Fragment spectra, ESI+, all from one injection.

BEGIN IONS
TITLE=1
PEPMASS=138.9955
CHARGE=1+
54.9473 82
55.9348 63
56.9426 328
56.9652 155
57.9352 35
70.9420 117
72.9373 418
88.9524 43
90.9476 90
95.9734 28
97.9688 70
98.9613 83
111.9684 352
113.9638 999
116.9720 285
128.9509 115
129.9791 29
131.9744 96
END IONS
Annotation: Reads as inorganic or metal-containing ion. Estimated probability 0.80. tR 8.5 min.

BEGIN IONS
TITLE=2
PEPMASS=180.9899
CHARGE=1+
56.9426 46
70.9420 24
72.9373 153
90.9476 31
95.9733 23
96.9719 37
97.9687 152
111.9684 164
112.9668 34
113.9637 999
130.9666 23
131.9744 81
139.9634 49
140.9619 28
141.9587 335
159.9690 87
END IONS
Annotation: Reads as inorganic or metal-containing ion. Estimated probability 0.80. tR 8.5 min.

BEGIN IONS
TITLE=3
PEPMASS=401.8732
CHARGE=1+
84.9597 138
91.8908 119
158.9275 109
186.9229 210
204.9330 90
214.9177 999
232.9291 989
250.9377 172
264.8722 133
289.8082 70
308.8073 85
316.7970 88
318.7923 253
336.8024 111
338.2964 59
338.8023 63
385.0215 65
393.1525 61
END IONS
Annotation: Reads as inorganic or metal-containing ion. Estimated probability 0.80. tR 8.5 min.

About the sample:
Organism: Mus sp.
Mass spectrometer: Q Exactive
This injection: material: small intestine lumen contents
Project: Mice GI lumen contents
Tags: Metabolomics, Mice, Mice GI contents
